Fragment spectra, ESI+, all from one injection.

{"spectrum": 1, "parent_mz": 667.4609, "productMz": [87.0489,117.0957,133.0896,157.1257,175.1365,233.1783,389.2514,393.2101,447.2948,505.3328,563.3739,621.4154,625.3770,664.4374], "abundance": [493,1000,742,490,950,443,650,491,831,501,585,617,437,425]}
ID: Mass differences fit C2H6O to 621.4154. No formula scored well. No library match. It comes off at 9.4 min.

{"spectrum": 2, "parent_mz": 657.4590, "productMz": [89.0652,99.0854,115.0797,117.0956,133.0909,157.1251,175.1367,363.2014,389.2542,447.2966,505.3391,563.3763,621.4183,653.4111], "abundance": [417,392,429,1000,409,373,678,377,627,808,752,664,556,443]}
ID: Tentative composition C34H66NaO10+. The call may need more than this one scan. Some main peaks are unassigned, so the spectrum may be mixed. It comes off at 9.6 min.

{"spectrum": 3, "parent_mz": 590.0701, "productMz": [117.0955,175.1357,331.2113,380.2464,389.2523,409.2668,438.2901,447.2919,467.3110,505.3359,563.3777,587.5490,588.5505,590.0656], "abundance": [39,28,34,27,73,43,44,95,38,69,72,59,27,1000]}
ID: Reads as inorganic or metal-containing ion. This scan alone may not settle the call. (p = 0.78). It comes off at 10.1 min.

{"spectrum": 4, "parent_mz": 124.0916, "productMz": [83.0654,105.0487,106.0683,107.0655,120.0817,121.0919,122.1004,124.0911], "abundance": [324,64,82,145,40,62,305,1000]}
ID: Mass differences fit NH3 to 107.0655. No formula scored well. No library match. It comes off at 12.2 min.

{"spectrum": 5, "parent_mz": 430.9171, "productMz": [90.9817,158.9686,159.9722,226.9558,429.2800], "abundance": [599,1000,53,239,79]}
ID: Reads as inorganic or metal-containing ion. (p = 0.80). It comes off at 12.2 min.

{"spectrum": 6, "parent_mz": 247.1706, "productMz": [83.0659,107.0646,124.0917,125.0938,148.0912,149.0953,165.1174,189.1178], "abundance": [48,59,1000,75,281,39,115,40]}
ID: Tentative composition C12H19N6+. This scan alone may not settle the call. Some main peaks are unassigned, so the spectrum may be mixed. It comes off at 12.2 min.

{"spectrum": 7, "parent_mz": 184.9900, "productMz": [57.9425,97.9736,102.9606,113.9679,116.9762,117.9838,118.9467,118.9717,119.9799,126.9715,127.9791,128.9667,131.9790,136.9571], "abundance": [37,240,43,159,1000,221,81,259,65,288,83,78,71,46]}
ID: Reads as inorganic or metal-containing ion. (p = 0.80). It comes off at 12.4 min.

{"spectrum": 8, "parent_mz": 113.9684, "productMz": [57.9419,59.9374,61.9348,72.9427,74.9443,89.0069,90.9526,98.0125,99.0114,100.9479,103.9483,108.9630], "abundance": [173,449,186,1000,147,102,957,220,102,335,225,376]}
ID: Reads as inorganic or metal-containing ion. (p = 0.80). It comes off at 12.4 min.

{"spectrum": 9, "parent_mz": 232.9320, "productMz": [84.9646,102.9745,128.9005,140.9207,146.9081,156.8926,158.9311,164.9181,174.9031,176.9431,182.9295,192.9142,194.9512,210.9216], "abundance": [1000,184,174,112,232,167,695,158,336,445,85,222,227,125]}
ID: Reads as inorganic or metal-containing ion. (p = 0.80). It comes off at 12.4 min.

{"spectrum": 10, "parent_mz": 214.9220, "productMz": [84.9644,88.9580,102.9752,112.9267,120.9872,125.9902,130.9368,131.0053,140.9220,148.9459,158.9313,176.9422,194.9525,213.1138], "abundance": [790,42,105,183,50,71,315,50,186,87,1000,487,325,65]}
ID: Reads as inorganic or metal-containing ion. (p = 0.80). It comes off at 12.5 min.

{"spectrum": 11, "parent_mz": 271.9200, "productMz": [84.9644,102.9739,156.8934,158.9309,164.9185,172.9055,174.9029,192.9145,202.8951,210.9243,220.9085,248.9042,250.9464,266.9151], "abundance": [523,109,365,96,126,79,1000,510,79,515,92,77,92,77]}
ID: Reads as inorganic or metal-containing ion. (p = 0.80). It comes off at 12.5 min.

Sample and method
Sample origin: Mus musculus
Instrument: impact
Sample: treatment: uninfected control; latitude and longitude as deposited: 32.84 N, 117.26 W; extract: 50% methanol; health: healthy; time: day 0 post-infection; material: feces; infection phase: pre; method: LC-MS C18 positive ESI, maXis Impact
Repository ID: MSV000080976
